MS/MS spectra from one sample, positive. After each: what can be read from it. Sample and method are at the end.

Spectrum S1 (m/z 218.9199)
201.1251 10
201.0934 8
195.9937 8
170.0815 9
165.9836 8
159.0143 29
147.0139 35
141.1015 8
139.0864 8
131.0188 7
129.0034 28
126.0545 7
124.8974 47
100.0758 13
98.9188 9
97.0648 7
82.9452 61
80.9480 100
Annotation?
Unassigned. Retention time: 38 s.

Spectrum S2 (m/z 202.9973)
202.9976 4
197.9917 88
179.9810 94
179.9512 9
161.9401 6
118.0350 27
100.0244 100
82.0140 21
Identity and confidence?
Likely magnesium adduct ion: MgC4H7N2O4S+. Confidence 0.50. Retention time: 42 s.

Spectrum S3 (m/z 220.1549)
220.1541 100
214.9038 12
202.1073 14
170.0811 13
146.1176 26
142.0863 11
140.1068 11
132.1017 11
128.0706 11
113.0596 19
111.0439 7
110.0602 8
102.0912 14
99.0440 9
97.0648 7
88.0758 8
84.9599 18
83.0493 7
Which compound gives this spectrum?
Likely formula C10H21NO4 ([M+H]+, ion C10H22NO4+). Confidence 0.86. Retention time: 41 s.
Peaks:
- 83.0493 = C5H7O+
- 88.0758 = C4H10NO+
- 97.0648 = C6H9O+
- 99.0440 = C5H7O2+
- 102.0912 = C5H12NO+
- 110.0602 = C6H8NO+
- 111.0439 = C6H7O2+
- 113.0596 = C6H9O2+
- 132.1017 = C6H14NO2+
- 140.1068 = C8H14NO+
- 142.0863 = C7H12NO2+
- 146.1176 = C7H16NO2+
- 220.1541 = C10H22NO4+ (precursor)

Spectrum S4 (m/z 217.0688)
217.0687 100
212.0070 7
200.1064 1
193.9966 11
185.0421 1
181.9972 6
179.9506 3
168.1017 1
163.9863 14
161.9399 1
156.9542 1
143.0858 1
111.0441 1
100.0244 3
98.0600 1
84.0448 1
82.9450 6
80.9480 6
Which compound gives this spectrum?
Fragments with one fitting formula: 143.0858 C11H11+, 111.0441 C6H7O2+, 98.0600 C5H8NO+, 84.0448 C4H6NO+. Retention time: 40 s.

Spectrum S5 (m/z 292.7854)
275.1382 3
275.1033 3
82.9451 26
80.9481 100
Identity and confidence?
Likely inorganic or metal-containing ion. Confidence 0.80. Retention time: 39 s.

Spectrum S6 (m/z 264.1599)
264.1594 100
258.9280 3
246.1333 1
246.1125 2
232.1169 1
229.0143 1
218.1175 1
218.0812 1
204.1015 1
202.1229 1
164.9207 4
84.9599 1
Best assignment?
Ion formula C15H22NO3+; adduct and structure open. A better scan would help confirm this. Retention time: 42 s.

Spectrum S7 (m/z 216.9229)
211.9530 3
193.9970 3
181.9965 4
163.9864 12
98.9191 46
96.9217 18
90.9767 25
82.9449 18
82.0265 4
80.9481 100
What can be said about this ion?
Likely salt cluster ion: C2O2ClF3Na3+. Confidence 0.97. Retention time: 38 s.

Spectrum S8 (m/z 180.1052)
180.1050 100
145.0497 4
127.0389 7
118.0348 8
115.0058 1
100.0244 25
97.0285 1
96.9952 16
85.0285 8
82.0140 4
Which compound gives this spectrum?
No confident match or formula. Retention time: 43 s.

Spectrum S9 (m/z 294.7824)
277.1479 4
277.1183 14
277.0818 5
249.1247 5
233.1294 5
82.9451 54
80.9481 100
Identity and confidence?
Likely inorganic or metal-containing ion. Confidence 0.80. Retention time: 40 s.

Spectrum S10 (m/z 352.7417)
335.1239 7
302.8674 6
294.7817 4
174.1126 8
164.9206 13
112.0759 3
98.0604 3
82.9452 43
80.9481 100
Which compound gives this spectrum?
Likely inorganic or metal-containing ion. Confidence 0.80. Retention time: 40 s.

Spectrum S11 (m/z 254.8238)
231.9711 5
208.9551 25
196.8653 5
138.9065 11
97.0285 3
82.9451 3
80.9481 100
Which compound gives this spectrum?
Likely inorganic or metal-containing ion. Confidence 0.80. Retention time: 39 s.

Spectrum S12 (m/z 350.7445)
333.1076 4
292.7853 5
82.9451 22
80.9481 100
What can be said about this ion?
Likely inorganic or metal-containing ion. Confidence 0.80. Retention time: 39 s.

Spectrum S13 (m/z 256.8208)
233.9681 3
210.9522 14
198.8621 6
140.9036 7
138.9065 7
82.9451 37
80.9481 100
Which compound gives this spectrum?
Likely inorganic or metal-containing ion. Confidence 0.80. Retention time: 38 s.

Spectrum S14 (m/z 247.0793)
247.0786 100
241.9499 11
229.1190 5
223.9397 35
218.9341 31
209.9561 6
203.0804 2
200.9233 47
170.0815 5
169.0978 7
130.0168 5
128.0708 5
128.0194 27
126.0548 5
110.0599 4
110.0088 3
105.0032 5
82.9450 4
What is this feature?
Fragments with one fitting formula: 170.0815 C8H12NO3+, 128.0708 C6H10NO2+, 126.0548 C6H8NO2+, 110.0599 C6H8NO+. Retention time: 40 s.

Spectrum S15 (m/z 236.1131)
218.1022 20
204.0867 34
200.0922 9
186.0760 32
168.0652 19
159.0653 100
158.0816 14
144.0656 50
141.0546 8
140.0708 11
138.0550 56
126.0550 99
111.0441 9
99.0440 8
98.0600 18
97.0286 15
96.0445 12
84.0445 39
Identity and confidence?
Likely Methyl 2-acetamido-2-deoxy-glucopyranoside, COC1OC(CO)C(O)C(O)C1NC(C)=O or a close isomer (C9H17NO6, [M+H]+). Likely class: Organooxygen compounds. Confidence 0.75. Retention time: 52 s.
Peaks:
- 84.0445 = C4H6NO+
- 96.0445 = C5H6NO+
- 97.0286 = C5H5O2+
- 98.0600 = C5H8NO+
- 99.0440 = C5H7O2+
- 111.0441 = C6H7O2+
- 126.0550 = C6H8NO2+
- 138.0550 = C7H8NO2+
- 140.0708 = C7H10NO2+
- 141.0546 = C7H9O3+
- 144.0656 = C6H10NO3+
- 158.0816 = C7H12NO3+
- 159.0653 = C7H11O4+
- 168.0652 = C8H10NO3+
- 186.0760 = C8H12NO4+
- 200.0922 = C9H14NO4+
- 204.0867 = C8H14NO5+
- 218.1022 = C9H16NO5+

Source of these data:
Source given for the study: environmental samples
Instrument: Q Exactive
Material: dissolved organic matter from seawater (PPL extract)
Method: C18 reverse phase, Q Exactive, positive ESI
Extract: solid phase extraction (PPL), methanol
Dataset: Lab ETNP 2017 and 2018
Keywords: DOM, marine metabolomes
Repository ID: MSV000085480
